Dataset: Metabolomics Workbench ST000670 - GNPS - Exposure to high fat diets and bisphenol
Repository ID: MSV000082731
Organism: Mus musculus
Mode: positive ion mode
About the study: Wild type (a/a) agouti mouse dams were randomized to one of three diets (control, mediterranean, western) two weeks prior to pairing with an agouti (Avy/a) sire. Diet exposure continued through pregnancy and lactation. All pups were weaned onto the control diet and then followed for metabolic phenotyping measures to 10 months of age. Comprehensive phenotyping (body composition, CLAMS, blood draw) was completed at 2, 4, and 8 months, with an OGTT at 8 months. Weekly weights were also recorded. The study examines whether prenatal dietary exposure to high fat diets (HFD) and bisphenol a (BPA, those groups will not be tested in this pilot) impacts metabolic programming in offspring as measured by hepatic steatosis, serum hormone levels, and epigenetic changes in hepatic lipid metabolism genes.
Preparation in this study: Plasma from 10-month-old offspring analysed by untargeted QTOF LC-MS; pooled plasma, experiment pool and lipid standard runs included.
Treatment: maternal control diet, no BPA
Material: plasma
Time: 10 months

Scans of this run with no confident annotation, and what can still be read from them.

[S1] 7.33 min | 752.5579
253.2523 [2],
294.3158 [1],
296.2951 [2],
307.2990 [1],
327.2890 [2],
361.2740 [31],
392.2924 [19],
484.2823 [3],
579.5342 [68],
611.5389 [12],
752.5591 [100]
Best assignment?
Tentatively the lipid PE O-38:5 (C43H78NO7P, [M+H]+). (p = 0.56).
Fragment ions: 361.2740 C23H37O3+; 579.5342 C37H71O4+; 611.5389 C41H71O3+; 752.5591 C43H79NO7P+ (precursor)

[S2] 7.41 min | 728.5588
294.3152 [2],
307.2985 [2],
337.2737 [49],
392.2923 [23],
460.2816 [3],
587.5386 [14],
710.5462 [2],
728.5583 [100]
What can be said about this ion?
Tentatively the lipid PE O-36:3 (C41H78NO7P, [M+H]+). (p = 0.52).
Fragment ions: 307.2985 C21H39O+; 337.2737 C21H37O3+; 460.2816 C23H43NO6P+; 587.5386 C39H71O3+; 728.5583 C41H79NO7P+ (precursor)

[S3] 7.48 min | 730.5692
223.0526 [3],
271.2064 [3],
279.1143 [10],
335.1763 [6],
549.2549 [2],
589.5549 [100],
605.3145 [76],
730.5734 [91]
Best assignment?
Tentative composition C41H81NO7P+. Likely class: Glycerophospholipids. (p = 0.87).
Fragment ions: 279.1143 C15H20O3P+; 335.1763 C19H28O3P+; 589.5549 C39H73O3+; 730.5734 C41H81NO7P+ (precursor)

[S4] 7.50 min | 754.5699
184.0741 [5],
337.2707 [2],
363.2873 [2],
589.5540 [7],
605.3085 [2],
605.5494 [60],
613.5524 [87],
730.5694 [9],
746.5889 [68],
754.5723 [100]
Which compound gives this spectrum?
Tentative composition C43H81NO7P+. (p = 0.65).
Fragment ions: 184.0741 C5H15NO4P+; 589.5540 C39H73O3+; 605.5494 C39H73O4+; 613.5524 C41H73O3+; 754.5723 C43H81NO7P+ (precursor)

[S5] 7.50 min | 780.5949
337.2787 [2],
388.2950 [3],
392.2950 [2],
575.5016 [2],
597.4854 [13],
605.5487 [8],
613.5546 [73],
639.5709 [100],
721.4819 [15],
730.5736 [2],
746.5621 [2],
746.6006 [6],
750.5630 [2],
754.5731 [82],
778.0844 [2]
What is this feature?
Likely the lipid PE O-40:5 (C45H82NO7P, [M+H]+). (p = 0.79).
Fragment ions: 605.5487 C39H73O4+; 613.5546 C41H73O3+; 639.5709 C43H75O3+; 754.5731 C43H81NO7P+ loss of C2H2

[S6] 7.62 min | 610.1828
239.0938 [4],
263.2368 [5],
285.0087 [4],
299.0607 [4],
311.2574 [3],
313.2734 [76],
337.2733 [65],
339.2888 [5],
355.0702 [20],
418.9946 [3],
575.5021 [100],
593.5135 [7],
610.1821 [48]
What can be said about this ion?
Reads as siloxane background ion. This scan alone may not settle the call. (p = 0.93)

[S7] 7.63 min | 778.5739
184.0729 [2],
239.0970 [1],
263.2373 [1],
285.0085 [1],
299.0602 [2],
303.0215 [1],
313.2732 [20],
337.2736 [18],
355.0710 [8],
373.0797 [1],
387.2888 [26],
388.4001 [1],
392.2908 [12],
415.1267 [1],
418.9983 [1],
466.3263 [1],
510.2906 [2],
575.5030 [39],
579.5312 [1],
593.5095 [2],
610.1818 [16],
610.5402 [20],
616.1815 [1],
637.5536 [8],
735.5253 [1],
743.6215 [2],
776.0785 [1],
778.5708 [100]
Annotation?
Composition C45H81NO7P+; not identified further. This scan alone may not settle the call. (p = 0.96).
Fragment ions: 184.0729 C5H15NO4P+; 313.2732 C19H37O3+; 337.2736 C21H37O3+; 387.2888 C25H39O3+; 392.2908 C20H43NO4P+; 575.5030 C37H67O4+; 593.5095 C44H65+; 778.5708 C45H81NO7P+ (precursor)

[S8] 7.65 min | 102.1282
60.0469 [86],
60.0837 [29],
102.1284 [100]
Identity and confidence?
Tentative composition C6H16N+.

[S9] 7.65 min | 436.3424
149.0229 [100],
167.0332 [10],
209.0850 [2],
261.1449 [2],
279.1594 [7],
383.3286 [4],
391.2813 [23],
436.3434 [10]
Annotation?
C26H46NO4+; most likely C26H42O4 as [M+NH4]+. No structure assigned. Likely class: Benzene and substituted derivatives. This scan alone may not settle the call. (p = 0.88).
Fragment ions: 149.0229 C8H5O3+; 167.0332 C8H7O4+; 279.1594 C16H23O4+; 436.3434 C26H46NO4+ (precursor)

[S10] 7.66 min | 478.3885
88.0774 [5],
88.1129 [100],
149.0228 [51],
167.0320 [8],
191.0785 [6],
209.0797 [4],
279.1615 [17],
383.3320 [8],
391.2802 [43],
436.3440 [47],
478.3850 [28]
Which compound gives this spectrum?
Tentative composition C29H52NO4+. (p = 0.83).
Fragment ions: 88.1129 C5H14N+; 149.0228 C8H5O3+; 209.0797 C11H13O4+; 383.3320 C27H43O+ loss of C2H9NO3; 436.3440 C26H46NO4+ loss of C3H6; 478.3850 C29H52NO4+ (precursor)

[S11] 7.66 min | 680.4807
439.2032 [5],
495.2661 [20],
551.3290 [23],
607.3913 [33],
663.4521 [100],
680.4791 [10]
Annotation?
Likely Tris(2,4-di-tert-butylphenyl)phosphate, CC(C)(C)c1ccc(OP(=O)(Oc2ccc(C(C)(C)C)cc2C(C)(C)C)Oc2ccc(C(C)(C)C)cc2C(C)(C)C)c(C(C)(C)C)c1 (C42H63O4P, [M+NH4]+). (p = 0.73).
Fragment ions: 439.2032 C26H32O4P+; 495.2661 C30H40O4P+; 551.3290 C34H48O4P+; 607.3913 C38H56O4P+ loss of C4H11N; 663.4521 C42H64O4P+ loss of NH3; 680.4791 C42H67NO4P+ (precursor)
Structure candidates for C42H63O4P [M+NH4]+, most likely first: Tris(2,4-di-tert-butylphenyl)phosphate, CC(C)(C)c1ccc(OP(=O)(Oc2ccc(C(C)(C)C)cc2C(C)(C)C)Oc2ccc(C(C)(C)C)cc2C(C)(C)C)c(C(C)(C)C)c1, p=73%; tris(3,5-ditert-butylphenyl) phosphate, CC(C)(C)c1cc(OP(=O)(Oc2cc(C(C)(C)C)cc(C(C)(C)C)c2)Oc2cc(C(C)(C)C)cc(C(C)(C)C)c2)cc(C(C)(C)C)c1, p=4%; none of these, p=23%

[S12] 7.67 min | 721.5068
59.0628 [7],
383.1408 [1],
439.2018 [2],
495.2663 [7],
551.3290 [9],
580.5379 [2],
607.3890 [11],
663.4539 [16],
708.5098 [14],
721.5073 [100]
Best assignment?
Tentative composition C44H70N2O4P+. This ion alone may not settle the call. (p = 0.87).
Fragment ions: 439.2018 C26H32O4P+; 495.2663 C30H40O4P+; 551.3290 C34H48O4P+; 607.3890 C38H56O4P+; 663.4539 C42H64O4P+ loss of C2H6N2; 721.5073 C44H70N2O4P+ (precursor)

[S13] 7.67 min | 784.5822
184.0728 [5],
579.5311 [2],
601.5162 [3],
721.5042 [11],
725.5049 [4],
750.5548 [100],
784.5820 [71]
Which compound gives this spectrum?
Tentatively the lipid PC 34:0 (C42H84NO8P, [M+Na]+). This ion alone may not settle the call. (p = 0.54).
Fragment ions: 725.5049 C39H75NaO8P+ loss of C3H9N; 784.5820 C42H84NNaO8P+ (precursor)

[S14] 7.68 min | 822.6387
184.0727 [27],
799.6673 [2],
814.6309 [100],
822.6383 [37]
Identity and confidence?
Composition C48H89NO7P+; not identified further. This scan alone may not settle the call. Some main peaks are unassigned, so the spectrum may be mixed.

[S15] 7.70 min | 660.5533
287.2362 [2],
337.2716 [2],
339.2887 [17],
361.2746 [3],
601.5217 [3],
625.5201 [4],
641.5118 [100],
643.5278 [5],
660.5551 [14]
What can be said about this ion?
Composition C41H74NO5+; not identified further. Some main peaks are unassigned, so the spectrum may be mixed.

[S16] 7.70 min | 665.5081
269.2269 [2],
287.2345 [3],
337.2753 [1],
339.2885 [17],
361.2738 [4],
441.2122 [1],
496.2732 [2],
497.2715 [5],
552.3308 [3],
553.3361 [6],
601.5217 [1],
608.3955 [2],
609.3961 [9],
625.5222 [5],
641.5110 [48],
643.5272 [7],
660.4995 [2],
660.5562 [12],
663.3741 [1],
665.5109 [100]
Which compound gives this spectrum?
Tentative composition C41H70NaO5+. This ion alone may not settle the call.

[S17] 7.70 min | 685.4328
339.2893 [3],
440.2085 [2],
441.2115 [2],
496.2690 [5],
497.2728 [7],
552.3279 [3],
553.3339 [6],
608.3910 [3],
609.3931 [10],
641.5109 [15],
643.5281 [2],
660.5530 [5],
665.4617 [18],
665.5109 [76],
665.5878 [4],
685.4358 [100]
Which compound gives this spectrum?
Tentative composition C42H63NaO4P+. This scan alone may not settle the call.

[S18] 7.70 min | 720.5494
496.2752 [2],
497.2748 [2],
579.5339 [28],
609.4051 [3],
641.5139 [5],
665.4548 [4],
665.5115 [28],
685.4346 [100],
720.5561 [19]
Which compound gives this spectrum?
Tentative composition C39H79NO8P+. This scan alone may not settle the call. Some main peaks are unassigned, so the spectrum may be mixed.

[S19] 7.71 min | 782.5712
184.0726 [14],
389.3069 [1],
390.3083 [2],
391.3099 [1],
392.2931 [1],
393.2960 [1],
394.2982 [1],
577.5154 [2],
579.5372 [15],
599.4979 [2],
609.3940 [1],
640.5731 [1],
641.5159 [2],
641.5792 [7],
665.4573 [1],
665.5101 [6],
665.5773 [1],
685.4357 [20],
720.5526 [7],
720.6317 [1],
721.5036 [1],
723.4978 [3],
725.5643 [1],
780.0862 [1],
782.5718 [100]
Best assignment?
Tentative composition C44H81NO8P+. (p = 0.70).
Fragment ions: 184.0726 C5H15NO4P+; 577.5154 C37H69O4+; 641.5159 C41H69O5+; 723.4978 C41H72O8P+ loss of C3H9N; 782.5718 C44H81NO8P+ (precursor)
